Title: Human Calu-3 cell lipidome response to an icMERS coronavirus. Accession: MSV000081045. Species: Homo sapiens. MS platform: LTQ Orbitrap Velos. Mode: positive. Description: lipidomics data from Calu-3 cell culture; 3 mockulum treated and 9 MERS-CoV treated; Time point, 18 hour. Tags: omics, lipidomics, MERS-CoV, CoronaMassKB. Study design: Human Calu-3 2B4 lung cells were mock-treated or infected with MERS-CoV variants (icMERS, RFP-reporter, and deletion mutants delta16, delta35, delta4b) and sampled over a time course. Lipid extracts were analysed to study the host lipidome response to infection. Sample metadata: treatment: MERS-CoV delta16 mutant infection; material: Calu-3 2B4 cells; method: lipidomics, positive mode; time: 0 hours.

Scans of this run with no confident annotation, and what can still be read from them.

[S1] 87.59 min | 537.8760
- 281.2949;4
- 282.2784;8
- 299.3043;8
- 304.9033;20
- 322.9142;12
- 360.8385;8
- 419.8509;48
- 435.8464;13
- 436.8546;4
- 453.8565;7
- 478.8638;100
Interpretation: Reads as inorganic or metal-containing ion.

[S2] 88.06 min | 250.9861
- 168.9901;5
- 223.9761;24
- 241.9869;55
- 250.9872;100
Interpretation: Reads as inorganic or metal-containing ion.

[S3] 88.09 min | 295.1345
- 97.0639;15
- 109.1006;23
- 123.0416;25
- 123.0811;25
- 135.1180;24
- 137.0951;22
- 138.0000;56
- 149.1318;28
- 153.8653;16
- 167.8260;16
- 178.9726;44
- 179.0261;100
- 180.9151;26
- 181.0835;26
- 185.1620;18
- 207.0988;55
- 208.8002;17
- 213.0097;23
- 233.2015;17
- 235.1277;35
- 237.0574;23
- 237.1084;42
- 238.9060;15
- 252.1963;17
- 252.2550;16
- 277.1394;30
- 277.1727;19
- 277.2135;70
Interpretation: Small ions: 149.1318 C11H17+, 109.1006 C8H13+. No confident formula. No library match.

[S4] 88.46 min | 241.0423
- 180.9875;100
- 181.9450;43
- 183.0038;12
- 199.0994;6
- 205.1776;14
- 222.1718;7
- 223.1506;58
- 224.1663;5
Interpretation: Reads as inorganic or metal-containing ion.

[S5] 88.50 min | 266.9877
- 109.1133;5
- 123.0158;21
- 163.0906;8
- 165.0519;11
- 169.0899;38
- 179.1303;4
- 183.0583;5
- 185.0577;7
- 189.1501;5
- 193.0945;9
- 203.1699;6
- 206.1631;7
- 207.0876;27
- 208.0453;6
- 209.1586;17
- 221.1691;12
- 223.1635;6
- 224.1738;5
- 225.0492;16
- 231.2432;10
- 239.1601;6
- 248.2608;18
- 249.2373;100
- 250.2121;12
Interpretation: Reads as inorganic or metal-containing ion. A better scan would help confirm this.

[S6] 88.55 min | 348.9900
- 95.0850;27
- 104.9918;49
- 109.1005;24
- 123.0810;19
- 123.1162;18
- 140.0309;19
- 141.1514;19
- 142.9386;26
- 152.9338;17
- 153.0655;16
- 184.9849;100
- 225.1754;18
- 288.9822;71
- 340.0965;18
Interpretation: Small ions: 123.1162 C9H15+, 109.1005 C8H13+, 95.0850 C7H11+. No confident formula. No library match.

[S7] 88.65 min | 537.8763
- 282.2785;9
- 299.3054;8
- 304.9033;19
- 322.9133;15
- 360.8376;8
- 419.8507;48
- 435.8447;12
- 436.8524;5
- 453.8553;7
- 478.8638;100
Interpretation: Reads as inorganic or metal-containing ion.

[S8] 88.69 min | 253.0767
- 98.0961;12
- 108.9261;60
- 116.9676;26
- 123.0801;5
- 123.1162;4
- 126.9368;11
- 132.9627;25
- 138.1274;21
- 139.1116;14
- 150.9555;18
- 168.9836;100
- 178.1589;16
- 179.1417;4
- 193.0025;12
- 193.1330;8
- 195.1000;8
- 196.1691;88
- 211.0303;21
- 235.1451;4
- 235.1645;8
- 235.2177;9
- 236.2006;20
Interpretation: Precursor loses C3H6 to 211.0303. Small ions: 98.0961 C6H12N+. No confident formula. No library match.
